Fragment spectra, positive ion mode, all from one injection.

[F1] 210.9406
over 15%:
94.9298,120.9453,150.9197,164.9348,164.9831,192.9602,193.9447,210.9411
Likely inorganic or metal-containing ion. Collision energy 27.5.

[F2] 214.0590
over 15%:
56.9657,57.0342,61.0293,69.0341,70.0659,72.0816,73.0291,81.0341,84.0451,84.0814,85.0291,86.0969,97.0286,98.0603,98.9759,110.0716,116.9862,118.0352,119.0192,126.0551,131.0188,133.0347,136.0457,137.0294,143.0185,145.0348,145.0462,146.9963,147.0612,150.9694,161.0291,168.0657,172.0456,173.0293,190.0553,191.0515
Ion formula probably C6H13KN3O3+. This spectrum alone may not be enough to confirm it. Collision energy 27.5.

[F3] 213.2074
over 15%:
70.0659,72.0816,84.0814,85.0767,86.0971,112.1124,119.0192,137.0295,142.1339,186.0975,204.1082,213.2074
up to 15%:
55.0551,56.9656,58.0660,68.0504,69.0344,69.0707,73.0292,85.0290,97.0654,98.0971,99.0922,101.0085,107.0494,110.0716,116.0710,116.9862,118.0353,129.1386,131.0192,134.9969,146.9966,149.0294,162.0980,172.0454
Ion formula probably C11H25N4+. Collision energy 27.5.
Fragment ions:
- 58.0660: C3H8N+
- 70.0659: C4H8N+
- 72.0816: C4H10N+
- 84.0814: C5H10N+
- 85.0767: C4H9N2+
- 86.0971: C5H12N+
- 99.0922: C5H11N2+
- 110.0716: C5H8N3+
- 112.1124: C7H14N+
- 129.1386: C7H17N2+
- 142.1339: C7H16N3+
- 213.2074: C11H25N4+ precursor

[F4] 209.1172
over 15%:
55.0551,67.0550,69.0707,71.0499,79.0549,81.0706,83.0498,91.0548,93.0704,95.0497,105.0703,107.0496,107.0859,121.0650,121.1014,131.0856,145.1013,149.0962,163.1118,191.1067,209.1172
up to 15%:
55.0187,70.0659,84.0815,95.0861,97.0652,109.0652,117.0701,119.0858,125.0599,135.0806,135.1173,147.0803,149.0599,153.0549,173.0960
Tentatively 12-hydroxyjasmonic acid, O=C(O)CC1CCC(=O)C1CC=CCCO or a related isomer (C12H18O4, [M+H-H2O]+). Collision energy 27.5.
Candidates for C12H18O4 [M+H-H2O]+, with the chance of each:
- 12-hydroxyjasmonic acid, O=C(O)CC1CCC(=O)C1CC=CCCO 0.23
- 4'-hydroxyjasmonic acid, CC(O)C=CCC1C(=O)CCC1CC(=O)O 0.06
- something else 0.71
Fragment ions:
- 55.0187: C3H3O+
- 55.0551: C4H7+
- 67.0550: C5H7+
- 69.0707: C5H9+
- 71.0499: C4H7O+
- 79.0549: C6H7+
- 81.0706: C6H9+
- 83.0498: C5H7O+
- 91.0548: C7H7+
- 93.0704: C7H9+
- 95.0497: C6H7O+
- 95.0861: C7H11+
- 97.0652: C6H9O+
- 105.0703: C8H9+
- 107.0496: C7H7O+
- 107.0859: C8H11+
- 109.0652: C7H9O+
- 117.0701: C9H9+
- 119.0858: C9H11+
- 121.0650: C8H9O+
- 121.1014: C9H13+
- 125.0599: C7H9O2+
- 131.0856: C10H11+
- 135.0806: C9H11O+
- 135.1173: C10H15+
- 145.1013: C11H13+
- 147.0803: C10H11O+
- 149.0599: C9H9O2+
- 149.0962: C10H13O+
- 153.0549: C8H9O3+
- 163.1118: C11H15O+
- 173.0960: C12H13O+
- 191.1067: C12H15O2+
- 209.1172: C12H17O3+ precursor

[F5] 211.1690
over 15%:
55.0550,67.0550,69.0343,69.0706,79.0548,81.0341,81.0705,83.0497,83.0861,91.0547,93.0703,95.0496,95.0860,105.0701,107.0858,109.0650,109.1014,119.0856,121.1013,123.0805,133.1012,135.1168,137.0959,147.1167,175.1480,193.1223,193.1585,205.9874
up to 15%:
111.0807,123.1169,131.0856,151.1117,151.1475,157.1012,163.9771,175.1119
Ion C13H23O2+, likely [M+H]+ of C13H22O2; structure open. Collision energy 27.5.
Fragment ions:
- 55.0550: C4H7+
- 67.0550: C5H7+
- 69.0343: C4H5O+
- 69.0706: C5H9+
- 79.0548: C6H7+
- 81.0341: C5H5O+
- 81.0705: C6H9+
- 83.0497: C5H7O+
- 83.0861: C6H11+
- 91.0547: C7H7+
- 93.0703: C7H9+
- 95.0496: C6H7O+
- 95.0860: C7H11+
- 105.0701: C8H9+
- 107.0858: C8H11+
- 109.0650: C7H9O+
- 109.1014: C8H13+
- 111.0807: C7H11O+
- 121.1013: C9H13+
- 123.0805: C8H11O+
- 123.1169: C9H15+
- 131.0856: C10H11+
- 133.1012: C10H13+
- 135.1168: C10H15+
- 137.0959: C9H13O+
- 147.1167: C11H15+
- 151.1117: C10H15O+
- 175.1480: C13H19+
- 193.1585: C13H21O+

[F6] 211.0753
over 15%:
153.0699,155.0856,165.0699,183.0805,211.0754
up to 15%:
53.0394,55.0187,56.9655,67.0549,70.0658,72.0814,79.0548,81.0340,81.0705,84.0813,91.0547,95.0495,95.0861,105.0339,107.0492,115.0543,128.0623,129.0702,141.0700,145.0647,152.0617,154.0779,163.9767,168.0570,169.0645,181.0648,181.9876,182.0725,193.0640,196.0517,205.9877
Losses from the precursor: CO to 183.0805, CH2O to 181.0648, CH2O2 to 165.0699. Fragments with one fitting formula: 155.0856 C12H11+, 145.0647 C10H9O+, 141.0700 C11H9+, 129.0702 C10H9+, 115.0543 C9H7+, 95.0495 C6H7O+, 91.0547 C7H7+, 84.0813 C5H10N+, 81.0705 C6H9+, 81.0340 C5H5O+, 79.0548 C6H7+, 72.0814 C4H10N+, 70.0658 C4H8N+, 67.0549 C5H7+. Collision energy 27.5.

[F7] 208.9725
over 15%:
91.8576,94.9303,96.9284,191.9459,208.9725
Likely inorganic or metal-containing ion. Collision energy 27.5.

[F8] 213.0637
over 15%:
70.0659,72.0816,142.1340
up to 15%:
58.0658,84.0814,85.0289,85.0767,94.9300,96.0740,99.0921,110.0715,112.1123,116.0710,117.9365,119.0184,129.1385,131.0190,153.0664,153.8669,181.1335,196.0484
Fragments with one fitting formula: 116.0710 C5H10NO2+, 85.0767 C4H9N2+. Collision energy 27.5.

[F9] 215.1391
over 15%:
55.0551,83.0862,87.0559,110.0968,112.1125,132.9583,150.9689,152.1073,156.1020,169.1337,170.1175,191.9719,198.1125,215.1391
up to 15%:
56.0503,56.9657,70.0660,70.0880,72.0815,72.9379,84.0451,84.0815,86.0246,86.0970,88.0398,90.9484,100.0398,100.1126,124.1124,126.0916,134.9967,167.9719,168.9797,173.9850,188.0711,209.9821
Ion C10H19N2O3+, likely [M+H]+ of C10H18N2O3; structure open. Class: Carboxylic acids and derivatives. Collision energy 27.5.
Fragment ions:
- 55.0551: C4H7+
- 56.0503: C3H6N+
- 70.0660: C4H8N+
- 72.0815: C4H10N+
- 83.0862: C6H11+
- 84.0451: C4H6NO+
- 84.0815: C5H10N+
- 86.0246: C3H4NO2+
- 86.0970: C5H12N+
- 87.0559: C3H7N2O+
- 88.0398: C3H6NO2+
- 100.0398: C4H6NO2+
- 100.1126: C6H14N+
- 110.0968: C7H12N+
- 112.1125: C7H14N+
- 124.1124: C8H14N+
- 126.0916: C7H12NO+
- 152.1073: C9H14NO+
- 156.1020: C8H14NO2+
- 169.1337: C9H17N2O+
- 170.1175: C9H16NO2+
- 198.1125: C10H16NO3+
- 215.1391: C10H19N2O3+ precursor

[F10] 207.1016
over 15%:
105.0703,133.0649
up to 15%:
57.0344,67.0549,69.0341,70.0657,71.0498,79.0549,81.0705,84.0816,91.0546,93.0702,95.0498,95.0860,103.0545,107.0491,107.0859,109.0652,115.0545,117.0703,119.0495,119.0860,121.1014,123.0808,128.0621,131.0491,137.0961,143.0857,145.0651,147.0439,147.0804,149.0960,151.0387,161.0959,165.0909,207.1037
Ion formula probably C12H15O3+. This spectrum alone may not be enough to confirm it. Collision energy 27.5.
Fragment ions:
- 57.0344: C3H5O+
- 67.0549: C5H7+
- 71.0498: C4H7O+
- 79.0549: C6H7+
- 81.0705: C6H9+
- 91.0546: C7H7+
- 95.0498: C6H7O+
- 95.0860: C7H11+
- 103.0545: C8H7+
- 105.0703: C8H9+
- 107.0859: C8H11+
- 109.0652: C7H9O+
- 115.0545: C9H7+
- 119.0495: C8H7O+
- 119.0860: C9H11+
- 123.0808: C8H11O+
- 131.0491: C9H7O+
- 133.0649: C9H9O+
- 137.0961: C9H13O+
- 145.0651: C10H9O+
- 147.0439: C9H7O2+
- 147.0804: C10H11O+
- 149.0960: C10H13O+
- 207.1037: C12H15O3+ precursor

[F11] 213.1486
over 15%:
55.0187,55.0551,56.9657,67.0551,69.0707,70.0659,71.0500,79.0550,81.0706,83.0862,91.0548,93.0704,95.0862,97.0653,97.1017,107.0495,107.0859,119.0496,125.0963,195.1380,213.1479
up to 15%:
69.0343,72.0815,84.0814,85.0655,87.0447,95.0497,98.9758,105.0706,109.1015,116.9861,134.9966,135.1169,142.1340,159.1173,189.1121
Losses from the precursor: H2O to 195.1380. Fragments with one fitting formula: 142.1340 C7H16N3+, 135.1169 C10H15+, 125.0963 C8H13O+, 109.1015 C8H13+, 107.0859 C8H11+, 97.1017 C7H13+, 97.0653 C6H9O+, 95.0862 C7H11+, 95.0497 C6H7O+, 93.0704 C7H9+, 87.0447 C4H7O2+, 85.0655 C5H9O+, 83.0862 C6H11+, 81.0706 C6H9+, 79.0550 C6H7+. Collision energy 27.5.

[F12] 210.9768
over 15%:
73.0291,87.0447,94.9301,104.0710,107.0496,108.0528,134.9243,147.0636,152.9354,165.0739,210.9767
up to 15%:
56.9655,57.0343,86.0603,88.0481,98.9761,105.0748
No confident match or formula. Collision energy 27.5.

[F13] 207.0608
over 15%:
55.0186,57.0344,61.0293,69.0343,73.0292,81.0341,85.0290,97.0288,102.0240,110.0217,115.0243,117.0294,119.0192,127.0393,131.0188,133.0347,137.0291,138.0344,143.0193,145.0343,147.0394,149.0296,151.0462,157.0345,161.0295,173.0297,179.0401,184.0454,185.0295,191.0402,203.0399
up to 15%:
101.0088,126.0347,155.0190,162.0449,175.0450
Losses from the precursor: C2H4O2 to 147.0394. Fragments with one fitting formula: 81.0341 C5H5O+. Collision energy 27.5.

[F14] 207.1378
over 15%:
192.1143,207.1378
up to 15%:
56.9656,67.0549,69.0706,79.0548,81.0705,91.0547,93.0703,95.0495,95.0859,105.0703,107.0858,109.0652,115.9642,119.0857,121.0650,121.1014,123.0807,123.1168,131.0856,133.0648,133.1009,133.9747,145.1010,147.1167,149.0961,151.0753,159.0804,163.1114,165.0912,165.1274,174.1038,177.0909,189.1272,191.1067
Ion C13H19O2+, likely [M+H]+ of C13H18O2; structure open. Collision energy 27.5.
Fragment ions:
- 67.0549: C5H7+
- 69.0706: C5H9+
- 79.0548: C6H7+
- 81.0705: C6H9+
- 91.0547: C7H7+
- 93.0703: C7H9+
- 95.0495: C6H7O+
- 95.0859: C7H11+
- 105.0703: C8H9+
- 107.0858: C8H11+
- 109.0652: C7H9O+
- 119.0857: C9H11+
- 121.0650: C8H9O+
- 121.1014: C9H13+
- 123.0807: C8H11O+
- 123.1168: C9H15+
- 131.0856: C10H11+
- 133.0648: C9H9O+
- 133.1009: C10H13+
- 145.1010: C11H13+
- 147.1167: C11H15+
- 149.0961: C10H13O+
- 151.0753: C9H11O2+
- 159.0804: C11H11O+
- 163.1114: C11H15O+
- 165.0912: C10H13O2+
- 165.1274: C11H17O+
- 174.1038: C12H14O+•
- 177.0909: C11H13O2+
- 189.1272: C13H17O+
- 191.1067: C12H15O2+
- 192.1143: C12H16O2+•
- 207.1378: C13H19O2+ precursor

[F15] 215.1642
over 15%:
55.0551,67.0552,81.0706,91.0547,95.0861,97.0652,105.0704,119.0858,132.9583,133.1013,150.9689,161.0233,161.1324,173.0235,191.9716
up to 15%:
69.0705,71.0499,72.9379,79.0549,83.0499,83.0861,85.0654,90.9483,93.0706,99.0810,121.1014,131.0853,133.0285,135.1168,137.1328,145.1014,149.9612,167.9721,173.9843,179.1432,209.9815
Ion C12H23O3+, likely [M+H]+ of C12H22O3; structure open. Collision energy 27.5.
Fragment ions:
- 55.0551: C4H7+
- 67.0552: C5H7+
- 69.0705: C5H9+
- 71.0499: C4H7O+
- 79.0549: C6H7+
- 81.0706: C6H9+
- 83.0499: C5H7O+
- 83.0861: C6H11+
- 85.0654: C5H9O+
- 91.0547: C7H7+
- 93.0706: C7H9+
- 95.0861: C7H11+
- 97.0652: C6H9O+
- 99.0810: C6H11O+
- 105.0704: C8H9+
- 119.0858: C9H11+
- 121.1014: C9H13+
- 131.0853: C10H11+
- 133.1013: C10H13+
- 135.1168: C10H15+
- 137.1328: C10H17+
- 145.1014: C11H13+
- 161.1324: C12H17+
- 179.1432: C12H19O+

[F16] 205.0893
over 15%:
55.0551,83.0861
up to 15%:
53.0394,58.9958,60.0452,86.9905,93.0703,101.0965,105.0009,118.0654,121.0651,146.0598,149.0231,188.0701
Ion formula probably C9H17O3S+. Collision energy 27.5.
Candidates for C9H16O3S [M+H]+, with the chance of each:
- 6-hydroxyhexyl 2-sulfanylprop-2-enoate, C=C(S)C(=O)OCCCCCCO 0.24
- something else 0.76
Fragment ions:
- 55.0551: C4H7+
- 58.9958: C2H3S+
- 83.0861: C6H11+
- 86.9905: C3H3OS+
- 105.0009: C3H5O2S+

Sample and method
Organism listed for the study: Cucurbita moschata
Mass spectrometer: Q Exactive
Dataset: Reference metabolome of Cucurbita moschata, several tissues, redundant spectra removed
